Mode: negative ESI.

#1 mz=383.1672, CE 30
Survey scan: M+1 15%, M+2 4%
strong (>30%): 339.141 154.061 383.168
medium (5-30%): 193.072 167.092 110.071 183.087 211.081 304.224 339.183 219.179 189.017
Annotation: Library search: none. Formula: undetermined. Retention 9.8 min.

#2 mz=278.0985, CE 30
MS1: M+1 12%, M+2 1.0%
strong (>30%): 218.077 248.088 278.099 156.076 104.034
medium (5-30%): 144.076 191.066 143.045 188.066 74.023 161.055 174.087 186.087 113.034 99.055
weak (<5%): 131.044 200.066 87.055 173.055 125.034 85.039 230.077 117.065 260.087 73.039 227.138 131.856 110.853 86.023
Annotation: The ion is C9H16N3O7-. Likely class: Carboxylic acids and derivatives. Another ion of the same compound would help confirm this. (p = 0.95). Retention 9.7 min.
Peak assignments: m/z 74.023 C2H4NO2-; m/z 99.055 C4H7N2O-; m/z 104.034 C3H6NO3-; m/z 113.034 C4H5N2O2-; m/z 131.044 C4H7N2O3-; m/z 143.045 C5H7N2O3-; m/z 144.076 C5H10N3O2-; m/z 156.076 C6H10N3O2-; m/z 161.055 C5H9N2O4-; m/z 174.087 C6H12N3O3-; m/z 186.087 C7H12N3O3-; m/z 188.066 C6H10N3O4-; m/z 191.066 C6H11N2O5-; m/z 200.066 C7H10N3O4-; m/z 248.088 C8H14N3O6-; m/z 278.099 C9H16N3O7- (precursor)

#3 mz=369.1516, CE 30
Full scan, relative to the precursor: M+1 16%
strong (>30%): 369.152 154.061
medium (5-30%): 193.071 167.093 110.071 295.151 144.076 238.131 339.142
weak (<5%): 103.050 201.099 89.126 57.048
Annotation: C14H21N6O6-; most likely C14H22N6O6 as [M-H]-. No structure assigned. (p = 0.77). Retention 9.8 min.
Peak assignments: m/z 103.050 C3H7N2O2-; m/z 110.071 C5H8N3-; m/z 144.076 C5H10N3O2-; m/z 154.061 C6H8N3O2-; m/z 167.093 C7H11N4O-; m/z 193.071 C8H9N4O2-; m/z 369.152 C14H21N6O6- (precursor)
Possible structures for C14H22N6O6 [M-H]- (probability): CC(NC(Cc1c[nH]cn1)C(=O)O)C(NC(=O)C(N)CC(N)=O)C(=O)O, p=0.06; CC(NC(=O)C(N)CO)C(=O)NCC(=O)NC(Cc1cnc[nH]1)C(=O)O (in silico), p=0.03; CC(N)C(=O)NC(CO)C(=O)NCC(=O)NC(Cc1cnc[nH]1)C(=O)O (in silico), p=0.03; something else, p=0.88

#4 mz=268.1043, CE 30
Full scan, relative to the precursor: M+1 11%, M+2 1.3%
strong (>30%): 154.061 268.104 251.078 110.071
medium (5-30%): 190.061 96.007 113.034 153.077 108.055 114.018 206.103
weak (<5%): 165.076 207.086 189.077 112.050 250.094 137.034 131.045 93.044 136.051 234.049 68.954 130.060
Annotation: Tentatively Asparaginyl-Histidine, NC(=O)CC(N)C(=O)NC(Cc1c[nH]cn1)C(=O)O or a related isomer (C10H15N5O4, [M-H]-). Likely class: Carboxylic acids and derivatives. (p = 0.56). Retention 9.9 min.
Peak assignments: m/z 96.007 C4H2NO2-; m/z 108.055 C5H6N3-; m/z 110.071 C5H8N3-; m/z 113.034 C4H5N2O2-; m/z 114.018 C4H4NO3-; m/z 153.077 C6H9N4O-; m/z 154.061 C6H8N3O2-; m/z 165.076 C7H9N4O-; m/z 190.061 C9H8N3O2-; m/z 206.103 C9H12N5O-; m/z 251.078 C10H11N4O4-; m/z 268.104 C10H14N5O4- (precursor)
Possible structures for C10H15N5O4 [M-H]- (probability): Asparaginyl-Histidine, NC(=O)CC(N)C(=O)NC(Cc1c[nH]cn1)C(=O)O, p=0.56; something else, p=0.44

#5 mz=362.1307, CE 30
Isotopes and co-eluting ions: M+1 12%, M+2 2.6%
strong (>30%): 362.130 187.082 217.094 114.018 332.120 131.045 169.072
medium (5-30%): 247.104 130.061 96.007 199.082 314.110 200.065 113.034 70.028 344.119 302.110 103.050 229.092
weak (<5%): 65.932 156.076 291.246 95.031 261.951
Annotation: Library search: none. Formula: undetermined. Neutral losses: CH2O to 332.120. Retention 9.8 min.

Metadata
Species: Homo sapiens
Mass spectrometer: Thermo Q Exactive Plus Orbitrap
Method: HILIC, negative mode
Time: time point 3
Material: jejunum lumen supernatant
Sample: factor: Time point 3
Project: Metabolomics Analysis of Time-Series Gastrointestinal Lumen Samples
